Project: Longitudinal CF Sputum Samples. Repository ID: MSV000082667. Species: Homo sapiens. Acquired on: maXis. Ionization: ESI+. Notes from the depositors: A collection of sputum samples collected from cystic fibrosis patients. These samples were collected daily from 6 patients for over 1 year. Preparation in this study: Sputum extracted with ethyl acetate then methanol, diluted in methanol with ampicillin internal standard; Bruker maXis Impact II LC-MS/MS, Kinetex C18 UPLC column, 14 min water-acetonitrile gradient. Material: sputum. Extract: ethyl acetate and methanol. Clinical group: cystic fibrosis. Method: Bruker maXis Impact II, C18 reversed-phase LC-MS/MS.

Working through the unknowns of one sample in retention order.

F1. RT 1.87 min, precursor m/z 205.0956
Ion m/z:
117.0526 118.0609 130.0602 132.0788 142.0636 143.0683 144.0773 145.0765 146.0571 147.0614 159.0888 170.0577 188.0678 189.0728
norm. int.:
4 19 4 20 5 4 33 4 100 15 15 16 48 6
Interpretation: Tentative composition C11H13N2O2+. This scan alone may not settle the call. Much of the strong signal is not assigned to this ion.

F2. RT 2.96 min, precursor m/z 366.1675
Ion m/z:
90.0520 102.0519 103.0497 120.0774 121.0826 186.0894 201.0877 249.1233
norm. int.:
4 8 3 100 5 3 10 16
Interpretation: Likely formula C17H23N3O6 ([M+H]+, ion C17H24N3O6+). This scan alone may not settle the call.
Peak formulas, by exact mass: 249.1233 C13H17N2O3+; 201.0877 C8H13N2O4+; 120.0774 C3H10N3O2+
Candidates for C17H23N3O6 [M+H]+, with the chance of each: Phe-Glu-Ala, CC(NC(=O)C(CCC(=O)O)NC(=O)C(N)Cc1ccccc1)C(=O)O (0.15); something else (0.85)

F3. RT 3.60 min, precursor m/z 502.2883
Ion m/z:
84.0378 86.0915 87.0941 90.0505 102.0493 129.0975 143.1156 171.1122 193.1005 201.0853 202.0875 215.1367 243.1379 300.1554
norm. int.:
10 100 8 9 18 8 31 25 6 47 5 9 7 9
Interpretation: Likely formula C22H39N5O8 ([M+H]+, ion C22H40N5O8+). Much of the strong signal is not assigned to this ion.
